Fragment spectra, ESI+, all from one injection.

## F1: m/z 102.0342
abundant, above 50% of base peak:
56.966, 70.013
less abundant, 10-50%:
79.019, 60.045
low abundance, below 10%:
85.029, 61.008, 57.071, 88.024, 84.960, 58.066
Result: Unknown. tR 1.1 min.

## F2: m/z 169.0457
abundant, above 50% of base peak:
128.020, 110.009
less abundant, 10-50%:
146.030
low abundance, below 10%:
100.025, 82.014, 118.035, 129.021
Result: Probably not a sample metabolite as such: magnesium adduct ion, MgC5H9N2O3+. tR 1.1 min.

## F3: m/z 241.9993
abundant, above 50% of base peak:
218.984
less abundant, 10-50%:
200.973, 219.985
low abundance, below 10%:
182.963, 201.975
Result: Likely inorganic or metal-containing ion. tR 1.1 min.

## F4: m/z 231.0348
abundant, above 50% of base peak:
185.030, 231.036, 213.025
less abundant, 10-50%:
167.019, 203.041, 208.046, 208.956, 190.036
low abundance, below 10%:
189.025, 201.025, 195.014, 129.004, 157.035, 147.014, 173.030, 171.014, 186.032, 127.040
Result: Mass differences fit H2O to 213.025, CO to 203.041, CH2O2 to 185.030, CH2O2 + H2O to 167.019. Low-mass fragments fit 127.040 C6H7O3+. tR 1.1 min.

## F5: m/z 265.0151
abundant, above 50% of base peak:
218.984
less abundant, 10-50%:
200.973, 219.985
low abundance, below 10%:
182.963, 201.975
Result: Likely inorganic or metal-containing ion. tR 1.1 min.

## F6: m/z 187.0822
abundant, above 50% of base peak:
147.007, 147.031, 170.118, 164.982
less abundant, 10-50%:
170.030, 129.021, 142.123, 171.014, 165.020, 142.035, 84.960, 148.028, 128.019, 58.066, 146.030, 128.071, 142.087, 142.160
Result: No confident match or formula. tR 1.1 min.

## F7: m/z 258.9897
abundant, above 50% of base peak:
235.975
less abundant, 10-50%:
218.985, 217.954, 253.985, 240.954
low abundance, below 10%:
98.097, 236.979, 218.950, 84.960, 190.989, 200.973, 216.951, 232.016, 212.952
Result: Likely inorganic or metal-containing ion. tR 1.1 min.

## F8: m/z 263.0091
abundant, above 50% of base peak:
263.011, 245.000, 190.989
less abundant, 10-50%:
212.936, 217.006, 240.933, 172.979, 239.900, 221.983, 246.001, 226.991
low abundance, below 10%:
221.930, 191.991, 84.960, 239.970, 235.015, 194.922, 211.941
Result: Mass differences fit H2O to 245.000, CH2O2 to 217.006. tR 1.1 min.

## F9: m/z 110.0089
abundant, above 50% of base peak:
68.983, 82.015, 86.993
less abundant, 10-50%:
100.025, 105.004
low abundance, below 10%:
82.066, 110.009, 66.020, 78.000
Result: Probably not a sample metabolite as such: magnesium adduct ion, MgC3H4NO2+. tR 1.1 min.

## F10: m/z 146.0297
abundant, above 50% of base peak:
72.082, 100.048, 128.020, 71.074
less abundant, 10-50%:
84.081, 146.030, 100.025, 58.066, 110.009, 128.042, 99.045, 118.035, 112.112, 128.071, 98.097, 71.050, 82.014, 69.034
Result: Mass differences fit H2O to 128.020, CO to 118.035, 2 H2O to 110.009, CH2O2 to 100.025. Low-mass fragments fit 71.050 C4H7O+, 69.034 C4H5O+, 58.066 C3H8N+. tR 1.1 min.

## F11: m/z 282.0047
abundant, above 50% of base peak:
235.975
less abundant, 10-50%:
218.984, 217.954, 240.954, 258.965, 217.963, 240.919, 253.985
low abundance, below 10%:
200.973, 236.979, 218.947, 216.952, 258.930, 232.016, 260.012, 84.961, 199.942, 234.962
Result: Likely inorganic or metal-containing ion. tR 1.1 min.

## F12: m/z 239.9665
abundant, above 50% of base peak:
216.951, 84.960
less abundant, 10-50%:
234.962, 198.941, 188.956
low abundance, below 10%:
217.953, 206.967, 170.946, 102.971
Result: Likely inorganic or metal-containing ion. tR 1.1 min.

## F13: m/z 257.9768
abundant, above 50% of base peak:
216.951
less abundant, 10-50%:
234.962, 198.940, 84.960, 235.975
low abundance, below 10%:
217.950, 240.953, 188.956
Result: Likely inorganic or metal-containing ion. tR 1.1 min.

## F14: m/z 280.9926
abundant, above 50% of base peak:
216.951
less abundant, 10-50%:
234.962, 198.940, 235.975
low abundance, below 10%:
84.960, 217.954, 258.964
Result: Likely inorganic or metal-containing ion. tR 1.1 min.

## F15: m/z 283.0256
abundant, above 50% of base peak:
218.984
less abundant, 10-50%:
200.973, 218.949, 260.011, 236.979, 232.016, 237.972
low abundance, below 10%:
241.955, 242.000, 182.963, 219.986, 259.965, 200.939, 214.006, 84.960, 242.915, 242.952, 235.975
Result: Likely inorganic or metal-containing ion. tR 1.1 min.

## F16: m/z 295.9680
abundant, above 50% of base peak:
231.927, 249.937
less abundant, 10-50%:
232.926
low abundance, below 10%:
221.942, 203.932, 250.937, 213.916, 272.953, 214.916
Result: Likely inorganic or metal-containing ion. tR 1.1 min.

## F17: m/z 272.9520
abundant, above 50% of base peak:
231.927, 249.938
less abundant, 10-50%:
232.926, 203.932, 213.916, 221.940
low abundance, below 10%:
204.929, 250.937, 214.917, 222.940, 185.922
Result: Likely inorganic or metal-containing ion. tR 1.1 min.

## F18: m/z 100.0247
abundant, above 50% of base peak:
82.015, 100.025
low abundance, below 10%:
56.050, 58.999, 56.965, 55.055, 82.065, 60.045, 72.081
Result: Mass differences fit H2O to 82.015. tR 1.1 min.

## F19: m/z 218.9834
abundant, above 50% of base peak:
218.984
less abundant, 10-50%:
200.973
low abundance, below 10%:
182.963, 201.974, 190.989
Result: Likely inorganic or metal-containing ion. tR 1.1 min.

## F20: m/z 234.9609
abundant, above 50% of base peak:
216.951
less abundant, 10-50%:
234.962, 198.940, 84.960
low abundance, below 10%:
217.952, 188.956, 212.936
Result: Likely inorganic or metal-containing ion. tR 1.1 min.

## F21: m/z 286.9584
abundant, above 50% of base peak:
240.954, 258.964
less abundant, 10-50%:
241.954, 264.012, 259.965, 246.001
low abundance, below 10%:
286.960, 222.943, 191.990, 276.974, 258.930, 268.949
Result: Likely inorganic or metal-containing ion. tR 1.1 min.

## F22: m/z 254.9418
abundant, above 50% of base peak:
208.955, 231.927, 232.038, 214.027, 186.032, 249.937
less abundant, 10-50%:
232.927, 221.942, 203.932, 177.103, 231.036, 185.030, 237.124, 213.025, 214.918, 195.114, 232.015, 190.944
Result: Unknown. tR 1.1 min.

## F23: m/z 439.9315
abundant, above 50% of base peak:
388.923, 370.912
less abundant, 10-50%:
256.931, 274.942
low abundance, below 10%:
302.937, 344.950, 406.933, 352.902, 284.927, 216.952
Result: Likely inorganic or metal-containing ion. tR 1.1 min.

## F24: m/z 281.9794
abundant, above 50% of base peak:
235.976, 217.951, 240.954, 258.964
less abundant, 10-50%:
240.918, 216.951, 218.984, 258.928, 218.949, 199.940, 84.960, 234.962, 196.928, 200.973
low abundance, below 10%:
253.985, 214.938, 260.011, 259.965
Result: Likely inorganic or metal-containing ion. tR 1.1 min.

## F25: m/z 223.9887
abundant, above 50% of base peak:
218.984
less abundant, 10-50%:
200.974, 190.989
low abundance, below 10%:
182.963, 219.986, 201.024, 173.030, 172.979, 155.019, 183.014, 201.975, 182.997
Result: Likely metal adduct ion. tR 1.1 min.

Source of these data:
Source given for the study: cereal vinegar sediment (food)
Instrument: Q Exactive HF-X
Sample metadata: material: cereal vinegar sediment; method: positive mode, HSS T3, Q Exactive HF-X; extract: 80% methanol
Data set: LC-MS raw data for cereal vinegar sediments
